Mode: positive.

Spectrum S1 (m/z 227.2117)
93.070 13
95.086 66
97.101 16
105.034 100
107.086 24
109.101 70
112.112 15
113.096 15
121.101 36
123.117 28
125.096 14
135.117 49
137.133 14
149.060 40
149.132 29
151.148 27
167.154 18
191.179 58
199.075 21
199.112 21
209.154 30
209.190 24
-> Fragments with one fitting formula: 123.117 C9H15+, 109.101 C8H13+, 95.086 C7H11+. Candidate ion formulas, none certain: C13H27N2O+ 0.14. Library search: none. Eluted at 10.3 min.

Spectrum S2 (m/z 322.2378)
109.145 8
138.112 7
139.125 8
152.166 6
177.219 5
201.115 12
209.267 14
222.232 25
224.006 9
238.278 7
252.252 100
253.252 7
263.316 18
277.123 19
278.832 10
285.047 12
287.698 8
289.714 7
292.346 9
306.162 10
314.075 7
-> Tentative composition C19H32NO3+. This scan alone may not settle the call. Eluted at 10.9 min.

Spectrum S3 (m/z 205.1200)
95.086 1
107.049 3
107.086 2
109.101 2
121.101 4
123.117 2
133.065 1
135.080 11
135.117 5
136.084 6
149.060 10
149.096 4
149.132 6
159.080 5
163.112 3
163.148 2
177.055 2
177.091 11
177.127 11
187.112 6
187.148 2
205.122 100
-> C13H17O2+; most likely C13H16O2 as [M+H]+. No structure assigned. Eluted at 10.4 min.

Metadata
Source: Homo sapiens
Instrument: LTQ Orbitrap Velos
Preparation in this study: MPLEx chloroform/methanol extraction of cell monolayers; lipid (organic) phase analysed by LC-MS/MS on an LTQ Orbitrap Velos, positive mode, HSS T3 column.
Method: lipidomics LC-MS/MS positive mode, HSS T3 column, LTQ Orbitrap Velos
Material: primary human airway epithelial cells
Time: 0 h
Treatment: icMERS-CoV infection
Project: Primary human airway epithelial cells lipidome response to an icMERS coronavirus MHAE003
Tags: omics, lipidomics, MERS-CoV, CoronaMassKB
